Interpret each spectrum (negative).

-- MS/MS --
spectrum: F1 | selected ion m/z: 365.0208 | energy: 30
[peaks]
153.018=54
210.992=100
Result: Peaks explained: 210.992 C5H7O7S-, 153.018 C7H5O4-. Ion formula C12H13O11S-; adduct and structure open. tR 1.4 min.

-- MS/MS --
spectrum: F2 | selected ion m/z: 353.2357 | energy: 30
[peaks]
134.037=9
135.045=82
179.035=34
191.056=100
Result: Main product ions: 179.035 C9H7O4-, 135.045 C8H7O2-. Ion formula C20H33O5-; adduct and structure open. The spectrum may be mixed. tR 1.5 min.
Possible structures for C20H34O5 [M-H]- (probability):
- CC1CCC2(CO)C(C(=O)O)=CCCC2C1(C)CCC(CO)CCO (0.16)
- none of these (0.84)

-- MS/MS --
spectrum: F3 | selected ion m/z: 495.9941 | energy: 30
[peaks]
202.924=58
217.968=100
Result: Reads as inorganic or metal-containing ion. A better scan would help confirm this. tR 1.3 min.

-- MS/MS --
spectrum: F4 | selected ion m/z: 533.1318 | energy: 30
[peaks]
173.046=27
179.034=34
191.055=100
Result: Fragment formulas: 191.055 C7H11O6-, 179.034 C9H7O4-, 173.046 C7H9O5-. Likely formula C25H26O13 ([M-H]-, ion C25H25O13-). Likely class: Organooxygen compounds. tR 1.5 min.

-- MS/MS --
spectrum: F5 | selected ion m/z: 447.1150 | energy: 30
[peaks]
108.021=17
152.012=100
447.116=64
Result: Likely formula C18H24O13 ([M-H]-, ion C18H23O13-). tR 1.4 min.
Possible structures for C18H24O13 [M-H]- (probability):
- O=C(O)c1cc(OC2OC(CO)C(O)C(O)C2OC2OCC(O)(CO)C2O)ccc1O (0.22)
- none of these (0.78)

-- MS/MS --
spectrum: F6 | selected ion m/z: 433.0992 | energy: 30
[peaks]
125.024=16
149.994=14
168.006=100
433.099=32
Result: Best ion formula, uncertain: C17H21O13-. tR 1.5 min.

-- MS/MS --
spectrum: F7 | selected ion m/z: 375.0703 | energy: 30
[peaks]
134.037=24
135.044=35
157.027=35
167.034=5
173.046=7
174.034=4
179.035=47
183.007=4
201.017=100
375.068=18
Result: [M+Na-2H]- of C16H18O9, probably Chlorogenic Acid, O=C(C=Cc1ccc(O)c(O)c1)OC1CC(O)(C(=O)O)CC(O)C1O. Likely class: Cinnamic acids and derivatives. This ion alone may not settle the call. tR 1.4 min.

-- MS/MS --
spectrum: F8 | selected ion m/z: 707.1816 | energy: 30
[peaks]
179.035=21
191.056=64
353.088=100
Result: Ion formula C32H35O18-; adduct and structure open. tR 1.3 min.

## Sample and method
Organism or sample type: Ipomoea batatas
Instrument: Shimadzu LCMS-9030
Extract: 80% methanol
Material: leaves
Strain: Blesbok
Method: reversed-phase C18, negative mode, Shimadzu LCMS-9030 qTOF
Sample: sample source: leaves Biological Replication
Title: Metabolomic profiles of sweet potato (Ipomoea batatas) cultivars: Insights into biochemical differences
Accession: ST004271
